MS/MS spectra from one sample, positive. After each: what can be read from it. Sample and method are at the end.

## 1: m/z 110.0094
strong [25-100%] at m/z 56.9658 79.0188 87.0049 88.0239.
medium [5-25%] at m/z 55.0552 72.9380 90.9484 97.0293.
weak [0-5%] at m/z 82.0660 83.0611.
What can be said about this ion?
Formula: undetermined. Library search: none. Observed at 5.7 min.

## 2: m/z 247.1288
strong [25-100%] at m/z 72.0816 [C4H10N+ valine immonium] 84.0451 [C4H6NO+] 118.0866 [C5H12NO2+ (piece *NC(C(=O)O)C(C)C)].
medium [5-25%] at m/z 130.0501 [C5H8NO3+ (piece *C(=O)CCC(N)C(=O)O)] 184.0967 [C9H14NO3+ (CH5NO2 lost)] 230.1024 [C10H16NO5+ (NH3 lost)].
Identity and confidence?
[M+H]+ of C10H18N2O5, probably gamma-glutamylvaline, CC(C)C(NC(=O)CCC(N)C(=O)O)C(=O)O. Class: Carboxylic acids and derivatives. Confidence 0.71. Observed at 5.7 min.
Chance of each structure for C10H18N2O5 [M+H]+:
  gamma-glutamylvaline, CC(C)C(NC(=O)CCC(N)C(=O)O)C(=O)O: 0.71
  2-amino-5-[[(1S)-1-carboxybutyl]amino]-5-oxopentanoic acid, CCCC(NC(=O)CCC(N)C(=O)O)C(=O)O: 0.04
  not listed: 0.25

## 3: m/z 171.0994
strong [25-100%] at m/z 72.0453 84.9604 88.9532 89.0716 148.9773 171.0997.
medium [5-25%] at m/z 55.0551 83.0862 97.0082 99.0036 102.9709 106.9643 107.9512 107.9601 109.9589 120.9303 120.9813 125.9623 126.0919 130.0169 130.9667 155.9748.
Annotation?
Formula: undetermined. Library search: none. Observed at 5.7 min.

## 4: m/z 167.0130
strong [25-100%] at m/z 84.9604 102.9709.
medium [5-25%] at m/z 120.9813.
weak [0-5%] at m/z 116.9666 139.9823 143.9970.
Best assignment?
Reads as inorganic or metal-containing ion. Confidence 0.80. Observed at 5.7 min.

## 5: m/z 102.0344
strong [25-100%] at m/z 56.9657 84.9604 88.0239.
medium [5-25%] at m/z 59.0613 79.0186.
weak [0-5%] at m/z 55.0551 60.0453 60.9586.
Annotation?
Formula: undetermined. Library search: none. Observed at 5.7 min.

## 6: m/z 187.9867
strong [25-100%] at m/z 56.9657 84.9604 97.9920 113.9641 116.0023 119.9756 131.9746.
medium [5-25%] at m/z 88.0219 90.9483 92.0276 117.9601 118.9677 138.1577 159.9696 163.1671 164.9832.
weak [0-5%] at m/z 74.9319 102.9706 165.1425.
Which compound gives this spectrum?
Reads as inorganic or metal-containing ion. Confidence 0.80. Observed at 5.7 min.

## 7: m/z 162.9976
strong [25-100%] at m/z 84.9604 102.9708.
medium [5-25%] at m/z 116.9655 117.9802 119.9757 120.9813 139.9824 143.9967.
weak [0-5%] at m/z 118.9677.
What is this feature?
Reads as inorganic or metal-containing ion. Confidence 0.80. Observed at 5.8 min.

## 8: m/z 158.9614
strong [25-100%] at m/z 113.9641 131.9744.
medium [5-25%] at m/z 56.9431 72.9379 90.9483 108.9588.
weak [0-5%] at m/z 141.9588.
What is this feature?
Reads as inorganic or metal-containing ion. Confidence 0.80. Observed at 5.8 min.

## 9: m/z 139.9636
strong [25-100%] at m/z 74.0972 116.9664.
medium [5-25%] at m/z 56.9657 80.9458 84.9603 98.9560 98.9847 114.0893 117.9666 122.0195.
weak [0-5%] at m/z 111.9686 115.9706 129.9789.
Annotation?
Reads as inorganic or metal-containing ion. Confidence 0.80. Observed at 5.8 min.

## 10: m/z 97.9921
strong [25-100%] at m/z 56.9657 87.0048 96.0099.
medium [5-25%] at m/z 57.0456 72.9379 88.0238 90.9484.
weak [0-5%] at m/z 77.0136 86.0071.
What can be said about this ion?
Reads as inorganic or metal-containing ion. Confidence 0.80. Observed at 5.8 min.

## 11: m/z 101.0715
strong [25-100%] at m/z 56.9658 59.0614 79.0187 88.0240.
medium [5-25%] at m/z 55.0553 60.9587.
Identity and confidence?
Tentative composition C4H9N2O+. A better scan would help confirm this. Some main peaks are unassigned, so the spectrum may be mixed. Observed at 5.8 min.

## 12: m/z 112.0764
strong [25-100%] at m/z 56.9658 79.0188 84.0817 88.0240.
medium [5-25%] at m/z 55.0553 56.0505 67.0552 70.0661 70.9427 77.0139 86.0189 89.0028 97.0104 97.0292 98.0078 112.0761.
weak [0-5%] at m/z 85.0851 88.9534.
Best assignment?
Tentative composition C6H10NO+. Some main peaks are unassigned, so the spectrum may be mixed. Observed at 5.8 min.

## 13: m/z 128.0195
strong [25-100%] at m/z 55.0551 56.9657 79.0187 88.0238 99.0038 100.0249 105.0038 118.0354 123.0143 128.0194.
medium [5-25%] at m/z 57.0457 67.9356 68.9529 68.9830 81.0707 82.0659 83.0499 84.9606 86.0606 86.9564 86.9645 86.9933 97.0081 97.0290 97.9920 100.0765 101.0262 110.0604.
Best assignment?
Reads as magnesium adduct ion (MgC3H6NO3+). A better scan would help confirm this. Confidence 0.68. Observed at 5.8 min.

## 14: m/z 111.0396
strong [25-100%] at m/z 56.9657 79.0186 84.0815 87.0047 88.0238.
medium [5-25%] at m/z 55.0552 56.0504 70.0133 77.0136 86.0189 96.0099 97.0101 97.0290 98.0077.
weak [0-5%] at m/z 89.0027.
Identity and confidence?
Formula: undetermined. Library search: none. Observed at 5.9 min.

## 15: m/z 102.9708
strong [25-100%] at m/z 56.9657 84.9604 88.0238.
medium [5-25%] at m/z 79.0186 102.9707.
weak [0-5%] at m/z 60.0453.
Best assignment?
Reads as calcium adduct ion (CaC2H2NNa+). Confidence 0.53. Observed at 5.9 min.

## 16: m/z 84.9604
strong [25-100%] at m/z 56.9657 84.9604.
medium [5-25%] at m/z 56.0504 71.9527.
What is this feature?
Reads as inorganic or metal-containing ion. Confidence 0.80. Observed at 5.9 min.

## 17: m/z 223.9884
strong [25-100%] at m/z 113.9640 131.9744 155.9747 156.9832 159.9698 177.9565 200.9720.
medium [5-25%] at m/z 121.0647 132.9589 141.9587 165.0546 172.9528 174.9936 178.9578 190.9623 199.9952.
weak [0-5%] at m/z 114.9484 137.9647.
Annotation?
Reads as inorganic or metal-containing ion. Confidence 0.80. Observed at 5.9 min.

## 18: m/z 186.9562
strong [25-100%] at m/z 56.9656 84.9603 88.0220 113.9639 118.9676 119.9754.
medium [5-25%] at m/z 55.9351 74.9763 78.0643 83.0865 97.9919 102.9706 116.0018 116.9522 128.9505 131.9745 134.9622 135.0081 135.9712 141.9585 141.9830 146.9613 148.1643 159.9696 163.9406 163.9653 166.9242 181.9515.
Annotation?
Reads as inorganic or metal-containing ion. Confidence 0.80. Observed at 5.9 min.

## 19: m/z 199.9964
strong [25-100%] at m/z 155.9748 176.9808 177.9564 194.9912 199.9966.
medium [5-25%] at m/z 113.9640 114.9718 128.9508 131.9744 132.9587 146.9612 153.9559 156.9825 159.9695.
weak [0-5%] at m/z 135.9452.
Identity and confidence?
Reads as inorganic or metal-containing ion. Confidence 0.80. Observed at 5.9 min.

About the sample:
Organism: Equus caballus
Run details: method: dd-MS2 acquisition; health: equine metabolic syndrome (EMS treated group); material: blood plasma
Study: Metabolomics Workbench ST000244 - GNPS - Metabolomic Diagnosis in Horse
Tags: Metabolomics Workbench, ST000244, comparison
